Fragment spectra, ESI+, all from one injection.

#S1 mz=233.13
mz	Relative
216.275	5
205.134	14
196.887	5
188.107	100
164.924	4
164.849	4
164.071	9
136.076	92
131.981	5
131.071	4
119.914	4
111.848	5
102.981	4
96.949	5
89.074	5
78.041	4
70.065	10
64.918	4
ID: Low-mass fragments fit 136.076 C8H10NO+, 70.065 C4H8N+. RT 3.6 min.

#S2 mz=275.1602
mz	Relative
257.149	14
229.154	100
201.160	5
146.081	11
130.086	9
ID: Low-mass fragments fit 146.081 C6H12NO3+, 130.086 C6H12NO2+. RT 13.3 min.

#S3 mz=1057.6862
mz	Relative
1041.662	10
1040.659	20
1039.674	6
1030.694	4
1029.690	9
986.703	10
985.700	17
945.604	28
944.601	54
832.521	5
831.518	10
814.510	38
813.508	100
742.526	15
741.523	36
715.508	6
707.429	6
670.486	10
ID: Unknown. RT 32.9 min.

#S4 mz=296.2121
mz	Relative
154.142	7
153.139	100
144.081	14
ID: Low-mass fragments fit 144.081 C10H10N+. RT 11.9 min.

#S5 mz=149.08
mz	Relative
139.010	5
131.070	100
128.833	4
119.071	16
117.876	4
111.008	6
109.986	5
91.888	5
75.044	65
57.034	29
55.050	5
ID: Possibly a dimer of the ion at 75.044. Low-mass fragments fit 131.070 C6H11O3+, 119.071 C5H11O3+, 75.044 C3H7O2+, 57.034 C3H5O+. RT 1.6 min.

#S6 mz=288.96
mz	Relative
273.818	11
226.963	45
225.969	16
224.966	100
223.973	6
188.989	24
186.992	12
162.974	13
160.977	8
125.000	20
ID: Likely inorganic or metal-containing ion. RT 40.4 min.

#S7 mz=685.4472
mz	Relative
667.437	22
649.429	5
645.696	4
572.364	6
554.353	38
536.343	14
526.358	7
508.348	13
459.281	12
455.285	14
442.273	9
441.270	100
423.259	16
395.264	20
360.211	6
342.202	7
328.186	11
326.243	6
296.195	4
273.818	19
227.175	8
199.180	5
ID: No annotation. RT 31.6 min.

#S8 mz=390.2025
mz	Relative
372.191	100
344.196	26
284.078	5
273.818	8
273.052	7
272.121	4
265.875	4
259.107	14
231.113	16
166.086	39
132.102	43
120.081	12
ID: Low-mass fragments fit 166.086 C9H12NO2+, 132.102 C6H14NO2+, 120.081 C8H10N+. RT 10.2 min.

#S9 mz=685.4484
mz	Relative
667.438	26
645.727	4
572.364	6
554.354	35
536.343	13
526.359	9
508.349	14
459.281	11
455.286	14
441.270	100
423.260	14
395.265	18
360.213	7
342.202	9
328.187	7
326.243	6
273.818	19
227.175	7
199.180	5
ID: Unknown. RT 30.1 min.

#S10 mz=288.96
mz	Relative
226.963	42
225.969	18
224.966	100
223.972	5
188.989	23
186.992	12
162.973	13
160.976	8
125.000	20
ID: Likely inorganic or metal-containing ion. RT 16.1 min.

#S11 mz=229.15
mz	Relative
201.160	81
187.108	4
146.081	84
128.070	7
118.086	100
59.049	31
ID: Not annotated. RT 13.2 min.

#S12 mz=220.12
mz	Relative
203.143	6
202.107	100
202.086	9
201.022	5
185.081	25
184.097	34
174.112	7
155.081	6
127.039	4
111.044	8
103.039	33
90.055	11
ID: Low-mass fragments fit 155.081 C7H11N2O2+, 90.055 C3H8NO2+. RT 1.2 min.

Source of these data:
Study organism: Bacteria
MS platform: LTQ Orbitrap
Material: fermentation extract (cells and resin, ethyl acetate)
Strain: isolate KP129
Method: LTQ Orbitrap positive mode
Medium: ISP-2 broth with sea salt
Study: Using molecular networking for microbial secondary metabolite bioprocessing
Tags: Actinomycetes, Bacillus
Accession: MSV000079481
